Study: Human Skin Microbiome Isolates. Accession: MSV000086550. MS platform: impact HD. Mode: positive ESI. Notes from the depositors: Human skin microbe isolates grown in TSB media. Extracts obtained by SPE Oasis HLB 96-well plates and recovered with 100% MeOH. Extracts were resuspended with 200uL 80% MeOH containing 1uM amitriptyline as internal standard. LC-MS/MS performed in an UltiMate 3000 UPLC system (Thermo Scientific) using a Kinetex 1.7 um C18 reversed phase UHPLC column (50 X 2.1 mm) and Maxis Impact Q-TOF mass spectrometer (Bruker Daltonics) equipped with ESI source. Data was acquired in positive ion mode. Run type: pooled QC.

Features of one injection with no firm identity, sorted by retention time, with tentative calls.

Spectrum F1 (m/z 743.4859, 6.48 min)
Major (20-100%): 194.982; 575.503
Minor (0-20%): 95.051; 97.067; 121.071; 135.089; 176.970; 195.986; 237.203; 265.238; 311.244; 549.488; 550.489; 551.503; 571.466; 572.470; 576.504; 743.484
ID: Best ion formula, uncertain: C38H73NaO10P+.

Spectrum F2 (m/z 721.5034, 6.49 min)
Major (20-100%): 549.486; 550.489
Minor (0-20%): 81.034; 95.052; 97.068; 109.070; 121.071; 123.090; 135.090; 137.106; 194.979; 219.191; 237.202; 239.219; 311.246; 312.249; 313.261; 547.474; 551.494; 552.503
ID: The ion is C38H74O10P+.

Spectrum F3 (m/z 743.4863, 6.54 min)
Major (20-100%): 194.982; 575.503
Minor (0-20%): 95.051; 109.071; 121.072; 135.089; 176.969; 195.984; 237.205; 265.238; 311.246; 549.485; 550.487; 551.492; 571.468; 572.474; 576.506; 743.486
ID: Best ion formula, uncertain: C38H73NaO10P+.

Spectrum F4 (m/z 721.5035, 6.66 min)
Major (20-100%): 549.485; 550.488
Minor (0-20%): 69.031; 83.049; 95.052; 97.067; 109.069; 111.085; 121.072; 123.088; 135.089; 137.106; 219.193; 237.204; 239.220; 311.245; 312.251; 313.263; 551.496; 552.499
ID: The ion is C38H74O10P+.

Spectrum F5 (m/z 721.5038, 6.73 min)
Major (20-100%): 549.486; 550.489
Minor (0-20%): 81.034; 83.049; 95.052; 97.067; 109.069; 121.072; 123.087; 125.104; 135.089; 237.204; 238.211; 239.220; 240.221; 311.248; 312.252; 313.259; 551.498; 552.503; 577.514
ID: The ion is C38H74O10P+.

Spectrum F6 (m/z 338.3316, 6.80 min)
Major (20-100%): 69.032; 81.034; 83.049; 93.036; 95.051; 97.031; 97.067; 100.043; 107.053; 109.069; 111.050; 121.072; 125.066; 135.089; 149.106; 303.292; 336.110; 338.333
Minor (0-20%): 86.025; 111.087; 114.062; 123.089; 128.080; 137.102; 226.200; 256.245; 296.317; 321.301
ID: By mass alone: 83.049 C5H7O+. No formula scored well. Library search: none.

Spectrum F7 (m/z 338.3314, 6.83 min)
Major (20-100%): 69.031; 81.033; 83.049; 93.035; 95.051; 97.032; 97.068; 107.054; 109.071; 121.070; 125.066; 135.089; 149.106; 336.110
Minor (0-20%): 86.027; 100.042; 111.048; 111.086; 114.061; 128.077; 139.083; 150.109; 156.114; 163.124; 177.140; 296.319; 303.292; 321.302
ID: Losses from the precursor: H2O + NH3 to 303.292. By mass alone: 83.049 C5H7O+, 81.033 C5H5O+. No formula scored well. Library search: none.

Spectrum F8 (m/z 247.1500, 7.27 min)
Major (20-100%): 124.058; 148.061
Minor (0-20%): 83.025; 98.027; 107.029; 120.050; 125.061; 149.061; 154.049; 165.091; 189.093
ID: No formula scored well. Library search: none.

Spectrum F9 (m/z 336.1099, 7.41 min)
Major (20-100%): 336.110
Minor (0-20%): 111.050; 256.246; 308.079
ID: Losses from the precursor: C2H4 to 308.079. Best ion formula, uncertain: C17H14N5O3+. A better scan would help confirm this.

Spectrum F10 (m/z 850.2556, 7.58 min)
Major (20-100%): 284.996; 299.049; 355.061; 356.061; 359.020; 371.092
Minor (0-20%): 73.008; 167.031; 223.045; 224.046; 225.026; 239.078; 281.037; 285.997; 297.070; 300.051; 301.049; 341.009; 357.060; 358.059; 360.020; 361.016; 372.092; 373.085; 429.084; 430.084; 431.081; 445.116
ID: Best ion formula, uncertain: C42H44NO18+. Another ion of the same compound would help confirm this. Estimated probability 0.80.

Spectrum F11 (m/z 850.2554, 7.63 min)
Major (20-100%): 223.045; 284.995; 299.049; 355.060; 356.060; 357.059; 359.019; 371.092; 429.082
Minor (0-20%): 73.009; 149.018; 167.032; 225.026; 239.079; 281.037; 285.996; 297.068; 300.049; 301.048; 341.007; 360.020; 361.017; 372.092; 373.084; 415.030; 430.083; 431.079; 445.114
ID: Best ion formula, uncertain: C42H44NO18+. Another ion of the same compound would help confirm this. Estimated probability 0.78.

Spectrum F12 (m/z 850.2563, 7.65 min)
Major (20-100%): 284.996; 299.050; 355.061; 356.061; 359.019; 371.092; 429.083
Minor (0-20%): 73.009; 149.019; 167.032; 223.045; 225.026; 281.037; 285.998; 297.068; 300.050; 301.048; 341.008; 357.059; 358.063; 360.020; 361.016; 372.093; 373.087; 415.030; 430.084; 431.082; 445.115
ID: Best ion formula, uncertain: C42H44NO18+. Another ion of the same compound would help confirm this. Estimated probability 0.78.

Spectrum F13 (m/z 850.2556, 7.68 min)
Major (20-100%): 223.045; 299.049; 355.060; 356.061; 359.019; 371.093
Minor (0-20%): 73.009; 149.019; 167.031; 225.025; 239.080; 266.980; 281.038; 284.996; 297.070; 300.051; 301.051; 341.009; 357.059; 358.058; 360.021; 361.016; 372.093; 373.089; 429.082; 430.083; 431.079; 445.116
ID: Best ion formula, uncertain: C42H44NO18+. Another ion of the same compound would help confirm this. Estimated probability 0.78.

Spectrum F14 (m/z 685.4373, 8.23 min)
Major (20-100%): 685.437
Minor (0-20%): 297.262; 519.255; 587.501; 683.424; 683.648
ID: The ion is C42H63NaO4P+. Another ion of the same compound would help confirm this.

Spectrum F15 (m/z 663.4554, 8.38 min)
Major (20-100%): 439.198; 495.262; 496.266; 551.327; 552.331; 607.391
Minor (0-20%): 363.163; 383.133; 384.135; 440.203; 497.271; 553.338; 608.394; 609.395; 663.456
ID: Losses from the precursor: C4H8 to 607.391. The ion is C42H64O4P+. A better scan would help confirm this.

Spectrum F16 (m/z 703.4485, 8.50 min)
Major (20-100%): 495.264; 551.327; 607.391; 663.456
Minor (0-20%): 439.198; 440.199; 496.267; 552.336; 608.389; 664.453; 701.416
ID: Best ion formula, uncertain: C42H65NaO5P+. Estimated probability 0.87.

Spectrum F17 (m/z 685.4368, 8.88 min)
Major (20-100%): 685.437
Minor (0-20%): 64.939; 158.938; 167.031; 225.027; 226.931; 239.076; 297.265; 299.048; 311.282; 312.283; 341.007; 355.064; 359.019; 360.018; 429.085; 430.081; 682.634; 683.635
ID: The ion is C42H63NaO4P+. Another ion of the same compound would help confirm this.

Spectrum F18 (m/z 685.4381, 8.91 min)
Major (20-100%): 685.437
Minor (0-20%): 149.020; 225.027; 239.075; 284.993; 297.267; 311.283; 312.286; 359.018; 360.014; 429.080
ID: The ion is C42H63NaO4P+. Another ion of the same compound would help confirm this.

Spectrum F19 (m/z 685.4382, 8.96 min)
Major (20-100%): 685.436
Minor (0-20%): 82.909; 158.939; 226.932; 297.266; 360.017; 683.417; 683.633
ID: Best ion formula, uncertain: C42H63NaO4P+. Another ion of the same compound would help confirm this.
